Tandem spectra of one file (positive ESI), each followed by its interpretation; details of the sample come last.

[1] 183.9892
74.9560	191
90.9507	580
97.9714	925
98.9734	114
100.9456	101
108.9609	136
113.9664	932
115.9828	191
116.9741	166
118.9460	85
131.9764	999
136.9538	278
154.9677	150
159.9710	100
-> Reads as inorganic or metal-containing ion. Confidence 0.80. RT = 10.4 min

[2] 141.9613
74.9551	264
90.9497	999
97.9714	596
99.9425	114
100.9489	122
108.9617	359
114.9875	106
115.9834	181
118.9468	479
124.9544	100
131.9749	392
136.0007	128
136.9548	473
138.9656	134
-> Reads as inorganic or metal-containing ion. Confidence 0.80. RT = 10.3 min

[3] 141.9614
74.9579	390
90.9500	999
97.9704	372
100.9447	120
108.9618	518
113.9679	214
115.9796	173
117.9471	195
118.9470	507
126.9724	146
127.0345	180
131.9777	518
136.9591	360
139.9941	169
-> Reads as inorganic or metal-containing ion. Confidence 0.80. RT = 10.3 min

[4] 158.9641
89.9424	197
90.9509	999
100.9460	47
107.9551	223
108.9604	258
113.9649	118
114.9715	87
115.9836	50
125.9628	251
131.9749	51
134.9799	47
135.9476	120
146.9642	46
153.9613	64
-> Reads as inorganic or metal-containing ion. Confidence 0.80. RT = 10.1 min

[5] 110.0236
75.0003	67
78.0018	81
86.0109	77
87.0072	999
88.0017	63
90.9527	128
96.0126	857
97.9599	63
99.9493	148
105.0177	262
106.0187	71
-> No confident formula. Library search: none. RT = 10.3 min

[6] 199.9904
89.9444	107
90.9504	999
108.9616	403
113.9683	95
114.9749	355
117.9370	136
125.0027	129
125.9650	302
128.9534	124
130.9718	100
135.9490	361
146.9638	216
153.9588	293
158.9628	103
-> Reads as inorganic or metal-containing ion. Confidence 0.80. RT = 10.2 min

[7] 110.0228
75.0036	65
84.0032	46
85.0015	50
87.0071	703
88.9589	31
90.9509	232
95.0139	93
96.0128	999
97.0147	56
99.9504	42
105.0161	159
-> No confident formula. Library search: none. RT = 10.1 min

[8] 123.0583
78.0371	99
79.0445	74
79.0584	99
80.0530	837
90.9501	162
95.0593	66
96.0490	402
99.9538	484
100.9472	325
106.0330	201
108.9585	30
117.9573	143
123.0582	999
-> Neutral losses: NH3 to 106.0330, HNCO to 80.0530, CH3NO to 78.0371. No confident formula. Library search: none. RT = 10.3 min

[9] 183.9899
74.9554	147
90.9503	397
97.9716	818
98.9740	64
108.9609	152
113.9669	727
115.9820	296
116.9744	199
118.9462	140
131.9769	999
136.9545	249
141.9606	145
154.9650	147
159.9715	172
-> Reads as inorganic or metal-containing ion. Confidence 0.80. RT = 10.3 min

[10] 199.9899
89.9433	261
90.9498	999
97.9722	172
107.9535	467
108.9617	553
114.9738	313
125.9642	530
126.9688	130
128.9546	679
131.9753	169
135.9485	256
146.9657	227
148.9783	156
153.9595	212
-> Reads as inorganic or metal-containing ion. Confidence 0.80. RT = 10.2 min

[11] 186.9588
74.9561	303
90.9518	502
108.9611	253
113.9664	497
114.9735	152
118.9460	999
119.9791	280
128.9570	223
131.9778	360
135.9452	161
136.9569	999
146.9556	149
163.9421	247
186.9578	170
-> Reads as inorganic or metal-containing ion. Confidence 0.80. RT = 10.0 min

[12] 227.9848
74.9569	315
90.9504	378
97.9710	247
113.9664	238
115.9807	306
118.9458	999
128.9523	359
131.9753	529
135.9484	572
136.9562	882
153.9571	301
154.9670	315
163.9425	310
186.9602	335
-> Reads as inorganic or metal-containing ion. This scan alone may not settle the call. Confidence 0.68. RT = 9.9 min

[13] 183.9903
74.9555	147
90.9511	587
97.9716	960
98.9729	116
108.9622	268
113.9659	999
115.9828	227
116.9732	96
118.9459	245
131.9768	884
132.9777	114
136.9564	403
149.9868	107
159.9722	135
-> Reads as inorganic or metal-containing ion. Confidence 0.80. RT = 10.3 min

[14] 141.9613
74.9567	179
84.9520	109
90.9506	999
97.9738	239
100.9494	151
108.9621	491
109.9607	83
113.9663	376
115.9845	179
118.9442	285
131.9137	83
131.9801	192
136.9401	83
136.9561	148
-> Reads as inorganic or metal-containing ion. Confidence 0.80. RT = 10.2 min

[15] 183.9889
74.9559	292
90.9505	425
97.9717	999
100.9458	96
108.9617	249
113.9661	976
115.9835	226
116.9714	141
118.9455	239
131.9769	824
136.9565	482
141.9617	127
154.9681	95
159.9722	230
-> Reads as inorganic or metal-containing ion. Confidence 0.80. RT = 10.4 min

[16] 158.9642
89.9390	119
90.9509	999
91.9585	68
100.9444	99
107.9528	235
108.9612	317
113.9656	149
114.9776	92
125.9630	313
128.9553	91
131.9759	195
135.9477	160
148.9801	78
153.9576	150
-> Reads as inorganic or metal-containing ion. Confidence 0.80. RT = 10.1 min

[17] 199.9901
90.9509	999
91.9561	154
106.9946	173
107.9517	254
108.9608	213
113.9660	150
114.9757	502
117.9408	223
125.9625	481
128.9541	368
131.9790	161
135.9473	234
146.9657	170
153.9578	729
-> Reads as inorganic or metal-containing ion. Confidence 0.80. RT = 10.1 min

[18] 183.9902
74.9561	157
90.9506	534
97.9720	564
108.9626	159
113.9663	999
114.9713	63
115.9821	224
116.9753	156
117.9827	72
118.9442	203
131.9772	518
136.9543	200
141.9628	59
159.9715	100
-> Reads as inorganic or metal-containing ion. Confidence 0.80. RT = 10.3 min

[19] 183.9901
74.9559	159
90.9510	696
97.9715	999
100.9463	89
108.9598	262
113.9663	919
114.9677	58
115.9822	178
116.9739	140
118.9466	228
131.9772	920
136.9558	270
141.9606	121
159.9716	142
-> Reads as inorganic or metal-containing ion. Confidence 0.80. RT = 10.3 min

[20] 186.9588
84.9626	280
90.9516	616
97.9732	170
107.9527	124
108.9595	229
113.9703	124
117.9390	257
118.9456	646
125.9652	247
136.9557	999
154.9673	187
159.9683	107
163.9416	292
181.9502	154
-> Reads as inorganic or metal-containing ion. This scan alone may not settle the call. Confidence 0.78. RT = 10.0 min

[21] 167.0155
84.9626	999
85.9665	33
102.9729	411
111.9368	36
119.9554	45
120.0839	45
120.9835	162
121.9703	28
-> Reads as inorganic or metal-containing ion. Confidence 0.80. RT = 10.2 min

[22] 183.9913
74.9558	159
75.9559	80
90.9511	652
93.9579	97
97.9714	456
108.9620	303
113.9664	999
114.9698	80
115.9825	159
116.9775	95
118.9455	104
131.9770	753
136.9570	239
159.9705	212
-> Reads as inorganic or metal-containing ion. Confidence 0.80. RT = 10.0 min

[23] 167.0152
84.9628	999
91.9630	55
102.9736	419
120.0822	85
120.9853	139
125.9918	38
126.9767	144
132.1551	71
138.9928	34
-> Reads as inorganic or metal-containing ion. Confidence 0.80. RT = 10.3 min

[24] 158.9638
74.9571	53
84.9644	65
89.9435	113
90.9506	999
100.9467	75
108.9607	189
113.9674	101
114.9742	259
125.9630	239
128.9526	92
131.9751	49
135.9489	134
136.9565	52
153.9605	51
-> Reads as inorganic or metal-containing ion. Confidence 0.80. RT = 10.0 min

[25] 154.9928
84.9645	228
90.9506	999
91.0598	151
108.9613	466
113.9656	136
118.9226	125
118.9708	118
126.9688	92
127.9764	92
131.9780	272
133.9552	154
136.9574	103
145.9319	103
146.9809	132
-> Reads as inorganic or metal-containing ion. Confidence 0.80. RT = 10.0 min

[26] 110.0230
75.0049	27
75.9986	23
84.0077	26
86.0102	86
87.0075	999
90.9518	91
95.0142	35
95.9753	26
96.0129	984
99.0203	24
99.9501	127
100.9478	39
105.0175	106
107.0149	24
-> No confident formula. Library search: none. RT = 10.0 min

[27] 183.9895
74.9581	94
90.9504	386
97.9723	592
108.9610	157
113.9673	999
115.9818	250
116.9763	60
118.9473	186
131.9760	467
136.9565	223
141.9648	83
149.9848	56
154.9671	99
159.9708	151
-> Reads as inorganic or metal-containing ion. Confidence 0.80. RT = 10.0 min

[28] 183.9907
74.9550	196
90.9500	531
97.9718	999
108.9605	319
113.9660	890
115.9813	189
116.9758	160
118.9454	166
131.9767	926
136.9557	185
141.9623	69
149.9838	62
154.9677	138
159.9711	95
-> Reads as inorganic or metal-containing ion. Confidence 0.80. RT = 10.4 min

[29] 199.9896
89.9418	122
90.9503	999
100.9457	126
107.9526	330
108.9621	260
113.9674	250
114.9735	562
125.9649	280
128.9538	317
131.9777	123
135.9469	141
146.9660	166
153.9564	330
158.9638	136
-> Reads as inorganic or metal-containing ion. Confidence 0.80. RT = 10.2 min

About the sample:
Organism or sample type: Mus musculus
Acquired on: maXis
This injection: material: ear tissue
Data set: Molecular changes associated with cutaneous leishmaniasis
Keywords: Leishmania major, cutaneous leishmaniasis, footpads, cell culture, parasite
